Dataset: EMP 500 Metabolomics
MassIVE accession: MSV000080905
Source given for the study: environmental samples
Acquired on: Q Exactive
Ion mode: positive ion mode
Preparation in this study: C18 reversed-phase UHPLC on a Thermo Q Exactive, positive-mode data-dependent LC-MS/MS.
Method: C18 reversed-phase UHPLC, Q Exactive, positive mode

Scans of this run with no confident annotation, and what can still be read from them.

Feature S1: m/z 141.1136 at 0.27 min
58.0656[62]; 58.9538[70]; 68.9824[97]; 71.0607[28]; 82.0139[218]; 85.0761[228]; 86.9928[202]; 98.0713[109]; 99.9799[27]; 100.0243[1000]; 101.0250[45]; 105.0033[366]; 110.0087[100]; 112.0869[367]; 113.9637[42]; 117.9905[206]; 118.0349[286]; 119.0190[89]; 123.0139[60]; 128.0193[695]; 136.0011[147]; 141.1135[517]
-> Best ion formula, uncertain: C6H13N4+. Much of the strong signal is not assigned to this ion.

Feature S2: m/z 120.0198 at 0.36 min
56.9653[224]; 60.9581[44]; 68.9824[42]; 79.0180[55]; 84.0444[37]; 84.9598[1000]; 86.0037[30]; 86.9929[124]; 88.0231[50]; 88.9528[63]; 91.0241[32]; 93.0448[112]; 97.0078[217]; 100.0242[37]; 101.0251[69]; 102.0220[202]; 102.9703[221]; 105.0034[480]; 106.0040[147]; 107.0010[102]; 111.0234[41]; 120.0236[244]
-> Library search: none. No confident formula. Low-mass fragments fit 79.0180 C5H3O+.

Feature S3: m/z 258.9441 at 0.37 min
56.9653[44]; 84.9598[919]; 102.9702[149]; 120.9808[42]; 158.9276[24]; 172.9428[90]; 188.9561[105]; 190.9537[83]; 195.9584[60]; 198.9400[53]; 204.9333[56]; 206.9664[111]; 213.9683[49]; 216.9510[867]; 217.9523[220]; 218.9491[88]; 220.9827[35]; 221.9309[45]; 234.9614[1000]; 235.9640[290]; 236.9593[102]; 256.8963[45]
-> Reads as inorganic or metal-containing ion.
